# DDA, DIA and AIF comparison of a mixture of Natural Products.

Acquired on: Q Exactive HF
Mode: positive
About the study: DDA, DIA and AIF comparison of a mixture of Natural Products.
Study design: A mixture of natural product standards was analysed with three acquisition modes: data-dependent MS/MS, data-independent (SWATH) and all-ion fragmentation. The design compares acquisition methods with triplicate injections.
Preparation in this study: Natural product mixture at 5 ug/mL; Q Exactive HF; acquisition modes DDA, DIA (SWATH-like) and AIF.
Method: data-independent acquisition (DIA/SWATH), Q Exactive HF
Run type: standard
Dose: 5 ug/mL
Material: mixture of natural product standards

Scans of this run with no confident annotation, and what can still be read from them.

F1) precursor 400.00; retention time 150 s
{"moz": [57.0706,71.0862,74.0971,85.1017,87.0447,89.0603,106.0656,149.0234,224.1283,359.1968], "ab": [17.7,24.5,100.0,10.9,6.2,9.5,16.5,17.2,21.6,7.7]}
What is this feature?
By mass alone: 106.0656 C7H8N+, 89.0603 C4H9O2+, 87.0447 C4H7O2+, 85.1017 C6H13+, 74.0971 C4H12N+, 71.0862 C5H11+. No confident formula. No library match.

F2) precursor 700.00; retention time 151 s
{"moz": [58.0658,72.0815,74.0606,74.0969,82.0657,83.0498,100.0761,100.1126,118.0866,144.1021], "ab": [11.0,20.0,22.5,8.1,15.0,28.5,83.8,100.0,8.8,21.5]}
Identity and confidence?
By mass alone: 144.1021 C7H14NO2+, 118.0866 C5H12NO2+, 100.1126 C6H14N+, 100.0761 C5H10NO+, 83.0498 C5H7O+, 82.0657 C5H8N+, 74.0969 C4H12N+, 74.0606 C3H8NO+. No confident formula. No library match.

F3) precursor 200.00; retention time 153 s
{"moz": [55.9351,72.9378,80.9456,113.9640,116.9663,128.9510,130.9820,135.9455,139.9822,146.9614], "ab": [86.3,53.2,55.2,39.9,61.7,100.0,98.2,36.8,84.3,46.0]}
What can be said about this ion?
Likely inorganic or metal-containing ion.

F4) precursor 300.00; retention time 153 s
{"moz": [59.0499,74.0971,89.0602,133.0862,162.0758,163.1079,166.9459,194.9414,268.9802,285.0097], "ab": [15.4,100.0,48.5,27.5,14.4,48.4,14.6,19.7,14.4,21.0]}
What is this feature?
By mass alone: 89.0602 C4H9O2+, 74.0971 C4H12N+. No confident formula. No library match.

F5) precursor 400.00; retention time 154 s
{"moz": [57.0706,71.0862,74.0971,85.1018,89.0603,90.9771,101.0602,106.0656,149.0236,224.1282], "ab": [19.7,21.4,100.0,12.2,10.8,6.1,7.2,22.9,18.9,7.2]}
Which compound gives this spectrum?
By mass alone: 106.0656 C7H8N+, 101.0602 C5H9O2+, 89.0603 C4H9O2+, 85.1018 C6H13+, 74.0971 C4H12N+, 71.0862 C5H11+. No confident formula. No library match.

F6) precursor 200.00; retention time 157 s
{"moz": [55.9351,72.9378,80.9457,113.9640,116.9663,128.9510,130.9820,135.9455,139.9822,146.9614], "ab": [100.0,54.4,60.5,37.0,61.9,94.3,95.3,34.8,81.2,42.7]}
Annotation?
Likely inorganic or metal-containing ion.

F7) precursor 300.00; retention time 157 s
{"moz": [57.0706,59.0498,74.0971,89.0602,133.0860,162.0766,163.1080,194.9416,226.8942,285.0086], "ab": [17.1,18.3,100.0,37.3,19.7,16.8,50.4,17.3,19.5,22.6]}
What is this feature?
By mass alone: 89.0602 C4H9O2+, 74.0971 C4H12N+. No confident formula. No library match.

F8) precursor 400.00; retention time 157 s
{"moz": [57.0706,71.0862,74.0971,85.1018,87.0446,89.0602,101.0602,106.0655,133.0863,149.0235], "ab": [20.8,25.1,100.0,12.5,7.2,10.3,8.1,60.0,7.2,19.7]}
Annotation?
By mass alone: 133.0863 C6H13O3+, 106.0655 C7H8N+, 101.0602 C5H9O2+, 89.0602 C4H9O2+, 87.0446 C4H7O2+, 85.1018 C6H13+, 74.0971 C4H12N+, 71.0862 C5H11+. No confident formula. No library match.

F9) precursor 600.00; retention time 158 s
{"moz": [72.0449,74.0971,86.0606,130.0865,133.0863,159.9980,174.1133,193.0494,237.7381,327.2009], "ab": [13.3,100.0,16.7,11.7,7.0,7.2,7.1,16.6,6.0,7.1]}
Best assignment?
By mass alone: 174.1133 C8H16NO3+, 133.0863 C6H13O3+, 130.0865 C6H12NO2+, 86.0606 C4H8NO+, 74.0971 C4H12N+, 72.0449 C3H6NO+. No confident formula. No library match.

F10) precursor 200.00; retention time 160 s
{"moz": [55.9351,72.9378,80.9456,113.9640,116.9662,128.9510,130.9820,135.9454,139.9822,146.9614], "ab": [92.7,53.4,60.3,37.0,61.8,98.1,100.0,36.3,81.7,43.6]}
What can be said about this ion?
Likely inorganic or metal-containing ion.

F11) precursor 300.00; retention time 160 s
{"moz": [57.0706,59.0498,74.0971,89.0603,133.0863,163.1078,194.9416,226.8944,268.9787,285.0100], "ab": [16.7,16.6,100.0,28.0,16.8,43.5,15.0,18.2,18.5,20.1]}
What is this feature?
By mass alone: 89.0603 C4H9O2+, 74.0971 C4H12N+. No confident formula. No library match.

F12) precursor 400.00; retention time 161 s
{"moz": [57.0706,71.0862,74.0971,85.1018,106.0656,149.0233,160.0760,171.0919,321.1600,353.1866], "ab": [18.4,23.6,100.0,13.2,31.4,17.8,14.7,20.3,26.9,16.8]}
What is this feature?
By mass alone: 171.0919 C11H11N2+, 106.0656 C7H8N+, 85.1018 C6H13+, 74.0971 C4H12N+, 71.0862 C5H11+. No confident formula. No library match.

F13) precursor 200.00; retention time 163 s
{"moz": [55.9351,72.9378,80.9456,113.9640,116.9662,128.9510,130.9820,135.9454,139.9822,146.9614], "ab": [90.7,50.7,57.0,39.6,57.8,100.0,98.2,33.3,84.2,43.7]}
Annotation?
Likely inorganic or metal-containing ion.

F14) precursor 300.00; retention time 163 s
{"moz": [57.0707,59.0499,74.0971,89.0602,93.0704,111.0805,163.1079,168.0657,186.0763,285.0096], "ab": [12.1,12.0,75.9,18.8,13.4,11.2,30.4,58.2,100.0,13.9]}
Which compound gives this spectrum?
By mass alone: 93.0704 C7H9+, 89.0602 C4H9O2+, 74.0971 C4H12N+. No confident formula. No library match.

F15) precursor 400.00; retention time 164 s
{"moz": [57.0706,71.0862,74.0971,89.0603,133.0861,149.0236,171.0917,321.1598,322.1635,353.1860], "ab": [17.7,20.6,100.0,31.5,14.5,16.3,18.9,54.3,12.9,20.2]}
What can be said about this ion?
By mass alone: 171.0917 C11H11N2+, 133.0861 C6H13O3+, 89.0603 C4H9O2+, 74.0971 C4H12N+, 71.0862 C5H11+. No confident formula. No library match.

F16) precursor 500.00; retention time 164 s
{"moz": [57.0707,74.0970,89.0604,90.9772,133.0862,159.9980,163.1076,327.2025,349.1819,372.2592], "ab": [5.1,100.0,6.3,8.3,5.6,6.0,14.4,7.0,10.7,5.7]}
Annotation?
By mass alone: 163.1076 C6H15N2O3+, 133.0862 C6H13O3+, 89.0604 C4H9O2+, 74.0970 C4H12N+. No confident formula. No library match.

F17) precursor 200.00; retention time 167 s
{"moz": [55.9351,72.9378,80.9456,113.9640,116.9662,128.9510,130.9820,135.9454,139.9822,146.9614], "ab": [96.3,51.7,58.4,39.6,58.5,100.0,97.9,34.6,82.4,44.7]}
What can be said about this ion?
Likely inorganic or metal-containing ion.

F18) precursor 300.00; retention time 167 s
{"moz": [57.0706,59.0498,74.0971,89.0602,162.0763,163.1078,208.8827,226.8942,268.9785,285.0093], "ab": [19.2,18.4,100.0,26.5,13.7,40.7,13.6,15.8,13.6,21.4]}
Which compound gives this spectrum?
By mass alone: 89.0602 C4H9O2+, 74.0971 C4H12N+. No confident formula. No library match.

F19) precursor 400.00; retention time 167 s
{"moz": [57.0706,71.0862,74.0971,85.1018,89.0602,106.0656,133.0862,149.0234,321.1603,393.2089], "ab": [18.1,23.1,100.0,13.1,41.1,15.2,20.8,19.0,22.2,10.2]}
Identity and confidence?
By mass alone: 133.0862 C6H13O3+, 106.0656 C7H8N+, 89.0602 C4H9O2+, 85.1018 C6H13+, 74.0971 C4H12N+, 71.0862 C5H11+. No confident formula. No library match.

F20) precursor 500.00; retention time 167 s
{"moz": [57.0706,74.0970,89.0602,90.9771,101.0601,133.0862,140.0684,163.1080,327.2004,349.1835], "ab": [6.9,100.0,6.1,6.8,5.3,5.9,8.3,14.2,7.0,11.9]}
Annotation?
By mass alone: 163.1080 C6H15N2O3+, 133.0862 C6H13O3+, 101.0601 C5H9O2+, 89.0602 C4H9O2+, 74.0970 C4H12N+. No confident formula. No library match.

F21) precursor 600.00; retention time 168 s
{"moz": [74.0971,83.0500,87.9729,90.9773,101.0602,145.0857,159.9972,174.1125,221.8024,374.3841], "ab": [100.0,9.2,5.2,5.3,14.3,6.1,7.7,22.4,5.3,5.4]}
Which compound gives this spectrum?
By mass alone: 174.1125 C8H16NO3+, 145.0857 C7H13O3+, 101.0602 C5H9O2+, 74.0971 C4H12N+. No confident formula. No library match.

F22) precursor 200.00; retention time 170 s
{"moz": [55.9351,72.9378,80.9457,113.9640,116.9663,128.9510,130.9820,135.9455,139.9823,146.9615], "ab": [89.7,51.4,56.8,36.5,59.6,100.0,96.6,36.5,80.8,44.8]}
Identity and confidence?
Likely inorganic or metal-containing ion.

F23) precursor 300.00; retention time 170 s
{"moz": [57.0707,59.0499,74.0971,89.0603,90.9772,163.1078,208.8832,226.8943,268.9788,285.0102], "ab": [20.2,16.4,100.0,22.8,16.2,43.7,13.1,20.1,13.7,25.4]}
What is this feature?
By mass alone: 89.0603 C4H9O2+, 74.0971 C4H12N+. No confident formula. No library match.

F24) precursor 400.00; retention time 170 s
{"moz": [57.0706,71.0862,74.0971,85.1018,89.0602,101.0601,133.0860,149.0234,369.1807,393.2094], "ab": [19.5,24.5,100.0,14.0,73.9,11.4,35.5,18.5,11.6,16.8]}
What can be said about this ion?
By mass alone: 133.0860 C6H13O3+, 101.0601 C5H9O2+, 89.0602 C4H9O2+, 85.1018 C6H13+, 74.0971 C4H12N+, 71.0862 C5H11+. No confident formula. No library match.

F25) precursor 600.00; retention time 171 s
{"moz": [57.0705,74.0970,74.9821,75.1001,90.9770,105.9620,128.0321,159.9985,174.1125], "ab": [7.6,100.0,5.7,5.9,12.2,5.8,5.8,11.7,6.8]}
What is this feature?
By mass alone: 174.1125 C8H16NO3+, 74.0970 C4H12N+. No confident formula. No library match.

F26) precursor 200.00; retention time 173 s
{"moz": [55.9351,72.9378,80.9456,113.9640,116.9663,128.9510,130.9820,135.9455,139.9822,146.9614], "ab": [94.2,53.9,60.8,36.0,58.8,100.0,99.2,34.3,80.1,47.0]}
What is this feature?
Likely inorganic or metal-containing ion.

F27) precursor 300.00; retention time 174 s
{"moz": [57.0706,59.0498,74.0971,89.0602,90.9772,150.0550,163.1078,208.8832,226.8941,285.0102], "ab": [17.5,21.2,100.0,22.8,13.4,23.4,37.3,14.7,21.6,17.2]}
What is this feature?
By mass alone: 89.0602 C4H9O2+, 74.0971 C4H12N+. No confident formula. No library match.

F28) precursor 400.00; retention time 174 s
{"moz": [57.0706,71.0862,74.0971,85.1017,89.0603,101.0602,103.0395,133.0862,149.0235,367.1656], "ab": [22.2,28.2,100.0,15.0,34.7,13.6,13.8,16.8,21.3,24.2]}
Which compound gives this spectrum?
By mass alone: 133.0862 C6H13O3+, 103.0395 C4H7O3+, 101.0602 C5H9O2+, 89.0603 C4H9O2+, 85.1017 C6H13+, 74.0971 C4H12N+, 71.0862 C5H11+. No confident formula. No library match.

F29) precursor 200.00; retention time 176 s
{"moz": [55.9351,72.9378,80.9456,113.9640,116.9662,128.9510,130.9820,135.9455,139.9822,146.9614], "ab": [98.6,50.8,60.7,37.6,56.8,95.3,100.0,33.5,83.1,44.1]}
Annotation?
Likely inorganic or metal-containing ion.

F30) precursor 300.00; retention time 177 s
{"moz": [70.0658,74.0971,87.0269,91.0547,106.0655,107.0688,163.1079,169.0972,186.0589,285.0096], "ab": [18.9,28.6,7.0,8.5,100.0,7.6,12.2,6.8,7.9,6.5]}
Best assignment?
By mass alone: 91.0547 C7H7+, 74.0971 C4H12N+, 70.0658 C4H8N+. No confident formula. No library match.
